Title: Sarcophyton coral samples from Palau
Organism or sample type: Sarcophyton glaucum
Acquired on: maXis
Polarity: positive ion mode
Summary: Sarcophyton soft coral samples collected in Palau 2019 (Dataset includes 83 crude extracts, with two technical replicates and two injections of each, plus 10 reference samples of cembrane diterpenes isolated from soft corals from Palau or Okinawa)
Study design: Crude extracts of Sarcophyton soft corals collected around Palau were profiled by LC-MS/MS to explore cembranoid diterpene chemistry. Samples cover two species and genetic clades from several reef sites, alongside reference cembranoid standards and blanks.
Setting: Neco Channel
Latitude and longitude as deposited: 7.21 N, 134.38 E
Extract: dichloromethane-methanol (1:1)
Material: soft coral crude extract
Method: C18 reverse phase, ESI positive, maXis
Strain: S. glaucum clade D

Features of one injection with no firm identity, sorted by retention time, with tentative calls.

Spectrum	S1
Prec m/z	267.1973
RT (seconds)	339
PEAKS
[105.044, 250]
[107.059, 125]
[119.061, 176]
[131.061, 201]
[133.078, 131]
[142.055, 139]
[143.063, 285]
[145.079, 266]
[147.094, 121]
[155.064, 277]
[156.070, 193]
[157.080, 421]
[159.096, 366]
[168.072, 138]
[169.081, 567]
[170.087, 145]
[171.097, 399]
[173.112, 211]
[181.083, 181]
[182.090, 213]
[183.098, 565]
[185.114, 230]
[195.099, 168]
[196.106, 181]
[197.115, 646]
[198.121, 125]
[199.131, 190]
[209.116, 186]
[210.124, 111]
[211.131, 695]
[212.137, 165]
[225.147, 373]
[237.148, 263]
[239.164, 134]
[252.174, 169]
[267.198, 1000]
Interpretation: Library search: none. No formula scored well.

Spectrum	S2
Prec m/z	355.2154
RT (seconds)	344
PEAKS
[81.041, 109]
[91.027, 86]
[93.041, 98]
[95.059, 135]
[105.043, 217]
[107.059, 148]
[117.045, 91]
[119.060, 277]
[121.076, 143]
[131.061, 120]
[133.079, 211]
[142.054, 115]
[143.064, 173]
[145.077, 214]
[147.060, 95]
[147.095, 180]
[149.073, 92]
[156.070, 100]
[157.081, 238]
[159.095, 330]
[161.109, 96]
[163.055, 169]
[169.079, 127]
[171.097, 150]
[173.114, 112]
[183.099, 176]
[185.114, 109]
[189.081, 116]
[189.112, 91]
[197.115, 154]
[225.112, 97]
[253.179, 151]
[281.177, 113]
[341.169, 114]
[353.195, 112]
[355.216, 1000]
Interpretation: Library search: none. No formula scored well. Small ions: 163.055 C13H7+, 119.060 C7H7N2+, 117.045 C7H5N2+.

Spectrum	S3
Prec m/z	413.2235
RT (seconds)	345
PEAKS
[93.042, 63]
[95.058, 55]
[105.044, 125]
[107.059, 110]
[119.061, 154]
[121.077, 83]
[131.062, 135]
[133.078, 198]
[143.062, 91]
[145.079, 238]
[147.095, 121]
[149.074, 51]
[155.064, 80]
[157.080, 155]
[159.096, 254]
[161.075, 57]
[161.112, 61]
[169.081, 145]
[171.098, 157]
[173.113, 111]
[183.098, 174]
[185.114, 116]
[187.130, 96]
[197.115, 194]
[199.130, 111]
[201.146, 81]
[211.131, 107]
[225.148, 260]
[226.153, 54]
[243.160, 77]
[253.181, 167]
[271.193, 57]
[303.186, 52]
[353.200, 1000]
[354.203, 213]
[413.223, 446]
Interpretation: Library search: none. No formula scored well. Small ions: 119.061 C7H7N2+.

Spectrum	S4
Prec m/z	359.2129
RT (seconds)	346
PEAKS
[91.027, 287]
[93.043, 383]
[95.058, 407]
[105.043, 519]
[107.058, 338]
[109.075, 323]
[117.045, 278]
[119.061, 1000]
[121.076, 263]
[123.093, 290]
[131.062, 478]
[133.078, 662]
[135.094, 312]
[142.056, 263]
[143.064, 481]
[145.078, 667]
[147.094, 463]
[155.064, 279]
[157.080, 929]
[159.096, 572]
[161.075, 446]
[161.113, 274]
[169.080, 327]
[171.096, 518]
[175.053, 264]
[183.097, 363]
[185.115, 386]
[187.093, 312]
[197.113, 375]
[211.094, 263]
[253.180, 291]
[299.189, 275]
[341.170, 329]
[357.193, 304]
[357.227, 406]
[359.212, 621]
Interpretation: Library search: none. No formula scored well. Small ions: 119.061 C7H7N2+, 117.045 C7H5N2+.

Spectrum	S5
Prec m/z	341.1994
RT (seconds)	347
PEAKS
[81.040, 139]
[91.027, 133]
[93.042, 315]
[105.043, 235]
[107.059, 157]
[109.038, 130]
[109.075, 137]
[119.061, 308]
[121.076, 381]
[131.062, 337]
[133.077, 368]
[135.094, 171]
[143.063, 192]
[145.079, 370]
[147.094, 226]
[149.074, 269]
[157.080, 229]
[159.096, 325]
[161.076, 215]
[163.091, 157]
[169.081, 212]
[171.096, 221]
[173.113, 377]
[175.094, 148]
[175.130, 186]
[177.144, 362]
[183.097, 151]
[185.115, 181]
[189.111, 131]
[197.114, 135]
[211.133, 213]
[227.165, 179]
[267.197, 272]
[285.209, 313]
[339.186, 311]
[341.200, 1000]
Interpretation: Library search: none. No formula scored well. Precursor loses C2H2O3 to 267.197. Small ions: 119.061 C7H7N2+.

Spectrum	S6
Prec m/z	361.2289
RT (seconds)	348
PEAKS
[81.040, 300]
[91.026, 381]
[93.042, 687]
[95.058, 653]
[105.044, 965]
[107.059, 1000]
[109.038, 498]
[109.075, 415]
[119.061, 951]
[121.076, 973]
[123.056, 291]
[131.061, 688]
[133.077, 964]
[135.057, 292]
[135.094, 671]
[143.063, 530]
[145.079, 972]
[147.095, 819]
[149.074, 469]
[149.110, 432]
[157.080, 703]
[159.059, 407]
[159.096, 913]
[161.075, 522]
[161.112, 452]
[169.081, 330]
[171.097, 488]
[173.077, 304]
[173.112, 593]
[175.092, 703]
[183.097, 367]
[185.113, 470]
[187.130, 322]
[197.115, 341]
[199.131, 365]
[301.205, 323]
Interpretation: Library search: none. No formula scored well. Small ions: 119.061 C7H7N2+.

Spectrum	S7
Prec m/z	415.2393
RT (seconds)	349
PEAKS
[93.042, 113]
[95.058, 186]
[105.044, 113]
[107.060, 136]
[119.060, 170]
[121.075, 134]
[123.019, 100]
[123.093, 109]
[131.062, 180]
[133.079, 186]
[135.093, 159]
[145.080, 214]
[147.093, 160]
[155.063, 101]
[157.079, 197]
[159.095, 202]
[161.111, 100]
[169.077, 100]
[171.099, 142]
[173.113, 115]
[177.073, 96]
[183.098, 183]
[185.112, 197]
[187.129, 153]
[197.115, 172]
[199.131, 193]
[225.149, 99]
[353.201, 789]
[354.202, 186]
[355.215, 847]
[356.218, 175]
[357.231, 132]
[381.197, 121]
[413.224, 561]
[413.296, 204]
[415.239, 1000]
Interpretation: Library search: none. No formula scored well. Small ions: 123.019 C5H3N2O2+, 119.060 C7H7N2+, 107.060 C6H7N2+.

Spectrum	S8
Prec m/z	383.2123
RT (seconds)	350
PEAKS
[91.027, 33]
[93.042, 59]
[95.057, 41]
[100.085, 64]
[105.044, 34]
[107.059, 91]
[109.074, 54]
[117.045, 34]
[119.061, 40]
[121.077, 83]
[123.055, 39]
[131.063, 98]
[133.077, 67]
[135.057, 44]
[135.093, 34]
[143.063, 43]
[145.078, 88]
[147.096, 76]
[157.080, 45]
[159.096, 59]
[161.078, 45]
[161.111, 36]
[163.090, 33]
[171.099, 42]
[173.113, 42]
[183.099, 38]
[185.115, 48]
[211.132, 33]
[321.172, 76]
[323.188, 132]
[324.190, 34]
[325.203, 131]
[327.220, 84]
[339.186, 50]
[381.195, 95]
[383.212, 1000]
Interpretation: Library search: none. No formula scored well. Small ions: 123.055 C6H7N2O+, 119.061 C7H7N2+, 117.045 C7H5N2+.

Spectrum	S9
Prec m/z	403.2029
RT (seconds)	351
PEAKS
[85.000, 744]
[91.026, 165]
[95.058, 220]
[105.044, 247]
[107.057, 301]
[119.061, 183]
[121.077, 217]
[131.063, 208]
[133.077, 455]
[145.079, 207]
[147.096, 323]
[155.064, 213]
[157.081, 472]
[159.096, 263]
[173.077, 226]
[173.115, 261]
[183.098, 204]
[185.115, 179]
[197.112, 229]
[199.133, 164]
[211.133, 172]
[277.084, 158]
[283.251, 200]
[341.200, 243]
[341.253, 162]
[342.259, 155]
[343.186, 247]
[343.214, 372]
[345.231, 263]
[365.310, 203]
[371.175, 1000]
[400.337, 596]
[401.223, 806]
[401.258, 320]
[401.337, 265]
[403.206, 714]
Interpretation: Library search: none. No formula scored well. Precursor loses CH4O to 371.175. Small ions: 119.061 C7H7N2+.

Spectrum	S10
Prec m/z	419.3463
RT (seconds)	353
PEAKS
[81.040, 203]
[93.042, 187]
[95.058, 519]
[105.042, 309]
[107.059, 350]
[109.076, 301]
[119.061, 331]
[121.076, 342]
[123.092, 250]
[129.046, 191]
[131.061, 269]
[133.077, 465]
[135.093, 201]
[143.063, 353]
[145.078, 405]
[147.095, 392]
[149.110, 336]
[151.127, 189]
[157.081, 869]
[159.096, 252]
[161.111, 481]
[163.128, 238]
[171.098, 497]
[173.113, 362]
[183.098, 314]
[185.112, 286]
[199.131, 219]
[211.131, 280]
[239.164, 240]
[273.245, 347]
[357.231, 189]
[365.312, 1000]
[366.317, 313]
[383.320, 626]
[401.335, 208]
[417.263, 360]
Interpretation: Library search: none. No formula scored well. Precursor loses H2O to 401.335. Small ions: 123.092 C7H11N2+, 119.061 C7H7N2+, 109.076 C6H9N2+.

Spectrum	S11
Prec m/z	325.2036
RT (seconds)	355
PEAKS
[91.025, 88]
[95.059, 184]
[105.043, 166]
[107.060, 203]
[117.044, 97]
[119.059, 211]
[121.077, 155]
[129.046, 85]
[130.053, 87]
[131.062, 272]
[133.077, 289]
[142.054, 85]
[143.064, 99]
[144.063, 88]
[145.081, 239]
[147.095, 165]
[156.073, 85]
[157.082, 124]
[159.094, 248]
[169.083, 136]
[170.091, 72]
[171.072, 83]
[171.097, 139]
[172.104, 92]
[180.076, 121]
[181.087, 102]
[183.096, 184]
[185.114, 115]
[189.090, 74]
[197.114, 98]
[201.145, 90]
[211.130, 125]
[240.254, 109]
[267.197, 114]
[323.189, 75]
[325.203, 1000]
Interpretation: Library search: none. No formula scored well. Small ions: 107.060 C6H7N2+.

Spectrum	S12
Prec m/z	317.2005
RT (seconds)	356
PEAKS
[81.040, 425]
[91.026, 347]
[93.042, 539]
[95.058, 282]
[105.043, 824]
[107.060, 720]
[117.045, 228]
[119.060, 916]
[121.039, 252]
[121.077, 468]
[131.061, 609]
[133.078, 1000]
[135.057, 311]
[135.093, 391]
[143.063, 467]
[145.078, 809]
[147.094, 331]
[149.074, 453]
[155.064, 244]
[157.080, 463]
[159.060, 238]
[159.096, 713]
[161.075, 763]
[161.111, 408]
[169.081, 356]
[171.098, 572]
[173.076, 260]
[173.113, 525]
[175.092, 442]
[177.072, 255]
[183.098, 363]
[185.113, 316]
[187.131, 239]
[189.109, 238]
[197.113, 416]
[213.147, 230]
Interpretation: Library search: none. No formula scored well. Small ions: 119.060 C7H7N2+, 117.045 C7H5N2+.

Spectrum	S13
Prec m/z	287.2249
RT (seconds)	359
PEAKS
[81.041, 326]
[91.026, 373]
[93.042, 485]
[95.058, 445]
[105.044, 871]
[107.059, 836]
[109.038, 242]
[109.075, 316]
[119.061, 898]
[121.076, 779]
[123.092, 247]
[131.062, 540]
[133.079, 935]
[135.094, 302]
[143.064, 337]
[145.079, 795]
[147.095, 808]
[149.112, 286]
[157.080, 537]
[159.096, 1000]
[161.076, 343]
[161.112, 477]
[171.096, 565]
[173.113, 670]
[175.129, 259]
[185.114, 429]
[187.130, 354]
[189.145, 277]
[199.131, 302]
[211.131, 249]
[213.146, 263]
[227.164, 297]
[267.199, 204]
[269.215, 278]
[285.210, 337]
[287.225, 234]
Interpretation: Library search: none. No formula scored well. Small ions: 123.092 C7H11N2+, 119.061 C7H7N2+.

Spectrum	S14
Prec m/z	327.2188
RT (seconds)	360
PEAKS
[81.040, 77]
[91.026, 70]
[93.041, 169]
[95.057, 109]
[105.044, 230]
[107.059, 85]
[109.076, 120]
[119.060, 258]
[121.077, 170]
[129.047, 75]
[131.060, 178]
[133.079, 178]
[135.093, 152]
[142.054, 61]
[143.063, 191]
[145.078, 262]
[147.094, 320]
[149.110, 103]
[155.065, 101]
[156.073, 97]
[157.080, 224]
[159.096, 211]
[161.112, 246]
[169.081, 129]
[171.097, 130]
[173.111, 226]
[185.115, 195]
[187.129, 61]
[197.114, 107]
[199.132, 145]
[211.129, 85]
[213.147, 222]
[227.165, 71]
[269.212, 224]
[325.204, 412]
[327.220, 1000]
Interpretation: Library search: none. No formula scored well. Small ions: 119.060 C7H7N2+, 109.076 C6H9N2+.

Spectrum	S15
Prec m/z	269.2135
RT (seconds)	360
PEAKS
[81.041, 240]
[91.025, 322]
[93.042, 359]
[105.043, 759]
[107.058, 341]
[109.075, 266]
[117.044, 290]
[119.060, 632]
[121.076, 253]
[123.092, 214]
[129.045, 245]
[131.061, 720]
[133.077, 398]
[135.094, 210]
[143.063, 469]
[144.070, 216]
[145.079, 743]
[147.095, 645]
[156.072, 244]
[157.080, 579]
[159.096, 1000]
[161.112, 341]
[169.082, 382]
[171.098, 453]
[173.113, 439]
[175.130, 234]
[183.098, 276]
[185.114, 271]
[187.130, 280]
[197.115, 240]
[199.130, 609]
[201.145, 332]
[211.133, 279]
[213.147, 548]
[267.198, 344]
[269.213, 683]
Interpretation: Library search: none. No formula scored well.

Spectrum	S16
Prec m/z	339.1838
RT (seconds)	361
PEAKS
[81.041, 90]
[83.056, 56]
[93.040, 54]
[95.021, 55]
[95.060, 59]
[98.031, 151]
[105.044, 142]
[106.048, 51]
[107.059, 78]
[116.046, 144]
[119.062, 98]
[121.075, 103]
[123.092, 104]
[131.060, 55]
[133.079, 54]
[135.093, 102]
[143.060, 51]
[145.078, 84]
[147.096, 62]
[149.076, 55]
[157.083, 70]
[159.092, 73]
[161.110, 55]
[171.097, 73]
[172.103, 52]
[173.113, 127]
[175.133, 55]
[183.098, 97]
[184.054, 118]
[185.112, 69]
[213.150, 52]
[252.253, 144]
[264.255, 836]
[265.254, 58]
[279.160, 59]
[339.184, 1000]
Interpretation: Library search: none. No formula scored well. Small ions: 143.060 C9H7N2+, 123.092 C7H11N2+.
